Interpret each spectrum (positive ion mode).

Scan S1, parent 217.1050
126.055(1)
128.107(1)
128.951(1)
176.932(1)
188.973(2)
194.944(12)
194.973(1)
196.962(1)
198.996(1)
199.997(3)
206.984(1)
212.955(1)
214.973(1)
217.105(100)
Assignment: Likely inorganic or metal-containing ion. A better scan would help confirm this. Elutes at 1.5 min.

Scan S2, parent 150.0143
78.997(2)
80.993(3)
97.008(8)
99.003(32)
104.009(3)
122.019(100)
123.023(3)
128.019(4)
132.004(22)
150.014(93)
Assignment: Precursor loses H2O to 132.004, CO to 122.019. Elutes at 1.5 min.

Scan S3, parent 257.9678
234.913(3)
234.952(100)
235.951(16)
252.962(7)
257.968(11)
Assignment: Likely inorganic or metal-containing ion. A better scan would help confirm this. Elutes at 1.5 min.

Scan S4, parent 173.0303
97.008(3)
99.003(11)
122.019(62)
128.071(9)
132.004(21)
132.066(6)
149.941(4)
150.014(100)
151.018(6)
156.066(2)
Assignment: Not annotated. Elutes at 1.5 min.

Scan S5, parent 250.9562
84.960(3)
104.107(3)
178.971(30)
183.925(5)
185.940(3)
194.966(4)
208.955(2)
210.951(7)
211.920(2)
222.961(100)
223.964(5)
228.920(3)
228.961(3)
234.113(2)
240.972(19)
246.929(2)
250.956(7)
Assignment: Likely inorganic or metal-containing ion. Elutes at 1.5 min.

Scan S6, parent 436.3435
149.023(100) C8H5O3+
167.034(12) C8H7O4+
337.159(7)
419.105(10)
Assignment: Ion formula probably C26H46NO4+. A better scan would help confirm this. Elutes at 1.5 min.
Structure candidates for C26H42O4 [M+NH4]+, most likely first: 0.14 Dinonyl phthalate, CCCCCCCCCOC(=O)c1ccccc1C(=O)OCCCCCCCCC; 0.05 2-octadecoxycarbonylbenzoic acid, CCCCCCCCCCCCCCCCCCOC(=O)c1ccccc1C(=O)O; 0.03 Octyl decyl phthalate, CCCCCCCCCCOC(=O)c1ccccc1C(=O)OCCCCCCCC; 0.03 2-(16-methylheptadecan-7-yloxycarbonyl)benzoic acid, CCCCCCC(CCCCCCCCC(C)C)OC(=O)c1ccccc1C(=O)O; 0.75 other

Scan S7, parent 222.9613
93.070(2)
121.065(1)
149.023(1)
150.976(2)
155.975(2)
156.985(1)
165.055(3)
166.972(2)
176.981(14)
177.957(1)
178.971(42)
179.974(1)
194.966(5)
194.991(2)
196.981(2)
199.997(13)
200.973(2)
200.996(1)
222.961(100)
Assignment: Likely inorganic or metal-containing ion. Elutes at 1.6 min.

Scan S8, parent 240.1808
89.060(49) C4H9O2+
90.063(3)
107.070(5) C4H11O3+
133.086(26)
134.089(3)
151.096(4)
177.113(6) C8H17O4+
178.971(6)
194.944(8)
194.966(4)
195.123(100) C8H19O5+
196.126(12)
199.996(5)
212.932(30)
216.968(8)
217.960(4)
222.961(50)
230.943(6)
Assignment: Ion formula probably C10H26NO5+. Elutes at 1.6 min.
Structure candidates for C10H22O5 [M+NH4]+, most likely first: 0.48 3,6,9,12-Tetraoxatetradecan-1-ol, CCOCCOCCOCCOCCO; 0.52 other

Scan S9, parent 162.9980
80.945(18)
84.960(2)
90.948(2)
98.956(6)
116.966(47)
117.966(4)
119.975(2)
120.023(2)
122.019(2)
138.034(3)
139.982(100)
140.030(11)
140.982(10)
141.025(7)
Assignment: Likely inorganic or metal-containing ion. Elutes at 1.6 min.

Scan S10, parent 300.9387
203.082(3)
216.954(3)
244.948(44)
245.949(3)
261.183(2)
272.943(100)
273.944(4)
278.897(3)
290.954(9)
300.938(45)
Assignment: Likely inorganic or metal-containing ion. Elutes at 1.6 min.

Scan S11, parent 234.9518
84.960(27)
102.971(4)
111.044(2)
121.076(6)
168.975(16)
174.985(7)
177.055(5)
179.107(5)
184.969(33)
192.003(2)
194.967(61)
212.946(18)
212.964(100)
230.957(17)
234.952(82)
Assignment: Likely inorganic or metal-containing ion. Elutes at 1.6 min.

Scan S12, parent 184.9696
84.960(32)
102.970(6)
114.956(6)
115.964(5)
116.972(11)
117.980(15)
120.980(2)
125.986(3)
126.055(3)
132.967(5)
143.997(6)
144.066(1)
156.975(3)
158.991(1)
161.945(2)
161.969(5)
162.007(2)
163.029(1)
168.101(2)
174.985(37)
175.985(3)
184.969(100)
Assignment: Likely inorganic or metal-containing ion. Elutes at 1.6 min.

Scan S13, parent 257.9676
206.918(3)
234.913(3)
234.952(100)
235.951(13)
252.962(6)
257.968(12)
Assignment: Likely inorganic or metal-containing ion. A better scan would help confirm this. Elutes at 1.6 min.

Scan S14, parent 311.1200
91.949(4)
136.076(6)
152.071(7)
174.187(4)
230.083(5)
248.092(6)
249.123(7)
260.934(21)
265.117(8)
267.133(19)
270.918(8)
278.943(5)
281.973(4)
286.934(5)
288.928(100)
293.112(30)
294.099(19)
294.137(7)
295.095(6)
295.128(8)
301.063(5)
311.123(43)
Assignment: By mass alone: 152.071 C8H10NO2+, 136.076 C8H10NO+. Elutes at 1.6 min.

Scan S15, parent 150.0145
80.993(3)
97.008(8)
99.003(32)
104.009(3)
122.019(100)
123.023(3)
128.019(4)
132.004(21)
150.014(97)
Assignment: Precursor loses H2O to 132.004, CO to 122.019. Elutes at 1.6 min.

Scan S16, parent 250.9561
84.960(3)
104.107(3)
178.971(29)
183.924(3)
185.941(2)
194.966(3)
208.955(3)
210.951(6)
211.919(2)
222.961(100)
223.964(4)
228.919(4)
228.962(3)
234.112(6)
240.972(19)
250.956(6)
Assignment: Likely inorganic or metal-containing ion. Elutes at 1.7 min.

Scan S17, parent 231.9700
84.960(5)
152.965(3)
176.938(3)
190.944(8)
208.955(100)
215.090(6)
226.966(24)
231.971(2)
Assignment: Likely inorganic or metal-containing ion. Elutes at 1.7 min.

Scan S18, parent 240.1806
89.060(52) C4H9O2+
90.063(3)
107.070(5) C4H11O3+
133.086(35)
151.097(5) C6H15O4+
177.112(7) C8H17O4+
178.971(6)
194.944(5)
194.966(3)
195.123(100) C8H19O5+
196.126(11)
199.997(4)
212.933(23)
216.968(6)
217.960(4)
222.961(35)
230.942(6)
Assignment: Ion C10H26NO5+, likely [M+NH4]+ of C10H22O5; structure open. A better scan would help confirm this. Elutes at 1.7 min.
Structure candidates for C10H22O5 [M+NH4]+, most likely first: 0.39 3,6,9,12-Tetraoxatetradecan-1-ol, CCOCCOCCOCCOCCO; 0.61 other

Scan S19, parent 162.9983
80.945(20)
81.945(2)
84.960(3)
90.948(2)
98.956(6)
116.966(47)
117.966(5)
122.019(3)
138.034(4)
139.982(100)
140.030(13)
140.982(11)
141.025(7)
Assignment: Likely inorganic or metal-containing ion. Elutes at 1.7 min.

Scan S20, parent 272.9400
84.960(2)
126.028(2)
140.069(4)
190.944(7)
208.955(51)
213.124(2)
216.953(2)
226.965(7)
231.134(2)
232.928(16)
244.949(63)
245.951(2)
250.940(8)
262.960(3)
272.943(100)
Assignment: Likely inorganic or metal-containing ion. Elutes at 1.7 min.

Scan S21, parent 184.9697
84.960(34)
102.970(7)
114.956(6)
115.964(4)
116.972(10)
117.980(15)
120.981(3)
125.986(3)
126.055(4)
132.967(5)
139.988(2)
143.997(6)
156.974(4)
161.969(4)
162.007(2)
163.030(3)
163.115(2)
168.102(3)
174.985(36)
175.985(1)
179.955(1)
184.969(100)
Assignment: Likely inorganic or metal-containing ion. Elutes at 1.7 min.

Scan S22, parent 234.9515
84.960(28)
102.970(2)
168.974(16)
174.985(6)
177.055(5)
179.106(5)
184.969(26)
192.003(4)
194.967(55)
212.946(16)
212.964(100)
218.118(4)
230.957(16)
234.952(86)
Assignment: Likely inorganic or metal-containing ion. Elutes at 1.7 min.

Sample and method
Source given for the study: environmental samples
Instrument: Q Exactive
Preparation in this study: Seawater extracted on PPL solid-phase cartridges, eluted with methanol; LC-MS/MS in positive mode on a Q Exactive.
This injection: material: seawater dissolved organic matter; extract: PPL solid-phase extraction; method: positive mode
Dataset: Marine DOM Hawaii K-Bay Survey
